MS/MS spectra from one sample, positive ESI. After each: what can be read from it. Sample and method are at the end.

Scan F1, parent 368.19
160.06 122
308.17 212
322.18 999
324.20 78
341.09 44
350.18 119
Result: Ion C19H30NO4S+, likely [M+H]+ of C19H29NO4S; structure open. This scan alone may not settle the call. Observed at 8.5 min.

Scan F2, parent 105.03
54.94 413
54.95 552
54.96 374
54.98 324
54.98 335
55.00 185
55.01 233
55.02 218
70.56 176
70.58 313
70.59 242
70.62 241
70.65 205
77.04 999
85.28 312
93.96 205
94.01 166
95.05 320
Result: Tentative composition C7H5O+. May be an in-source fragment. Observed at 8.8 min.

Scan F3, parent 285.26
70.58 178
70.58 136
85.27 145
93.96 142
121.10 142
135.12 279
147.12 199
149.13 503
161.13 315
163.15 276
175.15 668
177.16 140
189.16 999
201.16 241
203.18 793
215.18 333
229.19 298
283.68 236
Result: Composition C21H33+; not identified further. This scan alone may not settle the call. Observed at 9.0 min.

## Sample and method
Organism: Homo sapiens
Instrument: LTQ Orbitrap
Material: urine
Treatment: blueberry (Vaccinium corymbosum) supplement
Time: 0 min
Method: positive ionization, DDA, LTQ Orbitrap
Data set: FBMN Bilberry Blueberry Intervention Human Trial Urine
